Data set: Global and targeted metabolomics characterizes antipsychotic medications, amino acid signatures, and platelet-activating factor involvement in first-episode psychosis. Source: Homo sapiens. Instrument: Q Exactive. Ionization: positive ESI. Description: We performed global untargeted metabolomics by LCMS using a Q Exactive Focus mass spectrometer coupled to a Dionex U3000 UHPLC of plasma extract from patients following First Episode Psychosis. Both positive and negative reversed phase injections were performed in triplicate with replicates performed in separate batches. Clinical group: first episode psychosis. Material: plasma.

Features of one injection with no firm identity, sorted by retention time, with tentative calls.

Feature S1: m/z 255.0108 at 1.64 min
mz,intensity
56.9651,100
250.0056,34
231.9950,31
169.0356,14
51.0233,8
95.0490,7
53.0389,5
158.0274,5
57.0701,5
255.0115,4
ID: Low-mass fragments fit 51.0233 C4H3+. Formula: undetermined. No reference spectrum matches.

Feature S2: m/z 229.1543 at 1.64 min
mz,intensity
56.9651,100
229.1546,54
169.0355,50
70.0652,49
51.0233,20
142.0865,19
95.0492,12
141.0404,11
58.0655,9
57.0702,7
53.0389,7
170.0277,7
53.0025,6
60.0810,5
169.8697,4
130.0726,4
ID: The ion is C11H21N2O3+. Much of the strong signal is not assigned to this ion.

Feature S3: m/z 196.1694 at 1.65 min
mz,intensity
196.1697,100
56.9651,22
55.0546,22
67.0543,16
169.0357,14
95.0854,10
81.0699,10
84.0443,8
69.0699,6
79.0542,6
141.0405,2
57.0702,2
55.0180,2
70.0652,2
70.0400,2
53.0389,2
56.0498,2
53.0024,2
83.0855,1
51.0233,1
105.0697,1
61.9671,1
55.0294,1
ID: C12H22NO+; most likely C12H21NO as [M+H]+. No structure assigned. (p = 0.82).
Annotated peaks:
  51.0233 C4H3+ loss of C8H19NO
  53.0024 C3HO+ loss of C9H21N
  53.0389 C4H5+ loss of C8H17NO
  55.0180 C3H3O+ loss of C9H19N
  55.0546 C4H7+ loss of C8H15NO
  56.0498 C3H6N+ loss of C9H16O
  57.0702 C4H9+ loss of C8H13NO
  67.0543 C5H7+ loss of C7H15NO
  69.0699 C5H9+ loss of C7H13NO
  70.0652 C4H8N+ loss of C8H14O
  79.0542 C6H7+ loss of C6H15NO
  81.0699 C6H9+ loss of C6H13NO
  83.0855 C6H11+ loss of C6H11NO
  84.0443 C4H6NO+ loss of C8H16
  95.0854 C7H11+ loss of C5H11NO
  105.0697 C8H9+ loss of C4H13NO
  196.1697 C12H22NO+ precursor

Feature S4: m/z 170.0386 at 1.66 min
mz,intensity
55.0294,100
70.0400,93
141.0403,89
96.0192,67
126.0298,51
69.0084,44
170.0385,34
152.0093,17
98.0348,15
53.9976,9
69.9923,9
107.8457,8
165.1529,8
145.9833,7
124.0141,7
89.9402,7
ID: Likely Uric acid, O=c1[nH]c(=O)c2[nH]c(O)nc2[nH]1 (C5H4N4O3, [M+H]+). The selected precursor is its M+1 isotope peak. (p = 0.81)

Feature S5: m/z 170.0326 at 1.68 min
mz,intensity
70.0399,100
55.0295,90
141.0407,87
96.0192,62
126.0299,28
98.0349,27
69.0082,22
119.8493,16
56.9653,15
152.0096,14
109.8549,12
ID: Low-mass fragments fit 98.0349 C3H4N3O+, 96.0192 C3H2N3O+, 70.0399 C2H4N3+, 69.0082 C2HN2O+, 55.0295 C2H3N2+. Formula: undetermined. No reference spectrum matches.

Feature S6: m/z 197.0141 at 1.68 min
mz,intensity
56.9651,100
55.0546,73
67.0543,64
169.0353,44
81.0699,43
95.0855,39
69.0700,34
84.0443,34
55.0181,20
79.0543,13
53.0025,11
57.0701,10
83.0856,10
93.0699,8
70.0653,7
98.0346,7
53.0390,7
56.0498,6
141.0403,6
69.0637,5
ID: Low-mass fragments fit 98.0346 C3H4N3O+. Formula: undetermined. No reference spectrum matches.

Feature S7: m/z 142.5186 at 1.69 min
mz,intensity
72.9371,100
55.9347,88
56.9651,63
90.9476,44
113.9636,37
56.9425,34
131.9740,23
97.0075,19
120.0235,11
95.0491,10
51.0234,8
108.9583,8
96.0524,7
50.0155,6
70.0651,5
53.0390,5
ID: Formula: undetermined. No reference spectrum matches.

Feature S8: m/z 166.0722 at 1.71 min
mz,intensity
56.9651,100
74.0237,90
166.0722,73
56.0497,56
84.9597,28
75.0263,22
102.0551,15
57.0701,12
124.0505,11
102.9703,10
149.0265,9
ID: Ion formula probably C6H8N5O+. This spectrum alone may not be enough to confirm it.

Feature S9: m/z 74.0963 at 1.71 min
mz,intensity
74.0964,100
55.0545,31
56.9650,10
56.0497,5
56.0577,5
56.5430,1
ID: Ion formula probably C4H12N+.

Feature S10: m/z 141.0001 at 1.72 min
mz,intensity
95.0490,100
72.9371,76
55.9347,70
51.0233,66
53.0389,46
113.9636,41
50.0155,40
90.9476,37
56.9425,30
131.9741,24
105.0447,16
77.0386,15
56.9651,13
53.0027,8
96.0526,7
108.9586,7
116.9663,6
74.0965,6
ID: The ion is C6H5O2S+. Much of the strong signal is not assigned to this ion.

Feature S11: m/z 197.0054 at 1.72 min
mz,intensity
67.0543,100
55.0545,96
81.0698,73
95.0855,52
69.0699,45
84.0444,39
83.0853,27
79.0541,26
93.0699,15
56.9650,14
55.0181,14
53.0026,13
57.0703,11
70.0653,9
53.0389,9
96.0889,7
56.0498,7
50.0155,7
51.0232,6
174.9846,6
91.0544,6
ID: Ion formula probably C6H6NaO6+. Another ion of the same compound would help confirm this.

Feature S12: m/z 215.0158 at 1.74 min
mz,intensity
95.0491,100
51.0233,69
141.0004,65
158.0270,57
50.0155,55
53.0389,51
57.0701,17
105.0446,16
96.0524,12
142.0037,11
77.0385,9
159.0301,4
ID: Ion formula probably C6H8NaO7+. Another ion of the same compound would help confirm this. (p = 0.72).
Annotated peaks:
  50.0155 C4H2+•
  51.0233 C4H3+ loss of C2H5NaO7
  53.0389 C4H5+ loss of C2H3NaO7

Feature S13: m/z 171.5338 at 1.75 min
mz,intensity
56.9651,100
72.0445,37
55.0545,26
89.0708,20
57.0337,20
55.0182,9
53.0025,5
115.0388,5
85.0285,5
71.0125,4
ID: Formula: undetermined. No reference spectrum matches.

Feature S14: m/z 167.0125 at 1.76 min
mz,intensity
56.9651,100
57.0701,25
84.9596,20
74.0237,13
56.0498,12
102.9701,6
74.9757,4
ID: Likely calcium adduct ion: CaC5H7N2O2+. (p = 0.58)

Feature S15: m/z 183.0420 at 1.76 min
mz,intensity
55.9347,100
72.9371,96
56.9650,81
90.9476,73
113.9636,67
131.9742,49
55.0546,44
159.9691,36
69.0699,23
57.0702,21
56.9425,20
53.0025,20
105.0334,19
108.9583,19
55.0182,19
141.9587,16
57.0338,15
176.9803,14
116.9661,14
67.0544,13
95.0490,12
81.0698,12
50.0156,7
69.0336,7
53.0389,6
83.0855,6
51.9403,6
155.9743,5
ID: Likely iron adduct ion: FeC3H15N2O3+. (p = 0.77)

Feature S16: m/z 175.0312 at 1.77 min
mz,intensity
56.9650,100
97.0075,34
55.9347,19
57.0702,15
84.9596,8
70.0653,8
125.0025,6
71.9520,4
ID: Formula: undetermined. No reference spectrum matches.

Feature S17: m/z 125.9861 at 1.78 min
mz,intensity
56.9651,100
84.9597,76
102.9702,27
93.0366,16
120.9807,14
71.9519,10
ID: Reads as inorganic or metal-containing ion. (p = 0.80)

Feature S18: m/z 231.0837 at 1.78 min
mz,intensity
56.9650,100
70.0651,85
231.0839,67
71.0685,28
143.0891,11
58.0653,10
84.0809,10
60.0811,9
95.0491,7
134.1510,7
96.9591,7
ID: Low-mass fragments fit 95.0491 C6H7O+, 84.0809 C5H10N+, 70.0651 C4H8N+, 60.0811 C3H10N+, 58.0653 C3H8N+. Often a marker: 70.0651 (proline immonium); isomers are possible. Formula: undetermined. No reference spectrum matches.

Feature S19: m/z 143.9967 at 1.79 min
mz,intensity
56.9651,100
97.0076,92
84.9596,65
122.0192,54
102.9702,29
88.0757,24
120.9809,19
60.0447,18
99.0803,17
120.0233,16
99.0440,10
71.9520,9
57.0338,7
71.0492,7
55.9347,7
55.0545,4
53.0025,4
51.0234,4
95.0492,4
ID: Formula: undetermined. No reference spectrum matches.
